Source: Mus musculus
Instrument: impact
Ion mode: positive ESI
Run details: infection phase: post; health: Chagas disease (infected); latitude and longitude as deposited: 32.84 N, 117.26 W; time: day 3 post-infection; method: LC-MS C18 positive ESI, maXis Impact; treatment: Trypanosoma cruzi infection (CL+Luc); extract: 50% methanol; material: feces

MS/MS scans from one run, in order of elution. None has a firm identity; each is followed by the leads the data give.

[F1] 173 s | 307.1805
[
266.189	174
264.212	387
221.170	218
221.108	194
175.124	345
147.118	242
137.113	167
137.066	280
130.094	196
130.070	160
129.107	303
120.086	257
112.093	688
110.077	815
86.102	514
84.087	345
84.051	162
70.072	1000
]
Small ions: 147.118 C11H15+.

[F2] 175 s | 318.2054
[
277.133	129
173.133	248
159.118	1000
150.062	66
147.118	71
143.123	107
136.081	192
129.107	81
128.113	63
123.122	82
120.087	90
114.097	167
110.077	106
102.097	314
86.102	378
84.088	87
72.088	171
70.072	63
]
Ion formula C14H28N3O5+; adduct and structure open. A better scan would help confirm this. Much of the strong signal is not assigned to this ion.

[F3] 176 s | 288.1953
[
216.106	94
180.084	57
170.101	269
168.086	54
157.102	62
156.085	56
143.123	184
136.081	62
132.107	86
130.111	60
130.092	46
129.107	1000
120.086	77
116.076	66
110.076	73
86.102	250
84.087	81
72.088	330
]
C13H26N3O4+; most likely C13H25N3O4 as [M+H]+. No structure assigned. Much of the strong signal is not assigned to this ion.
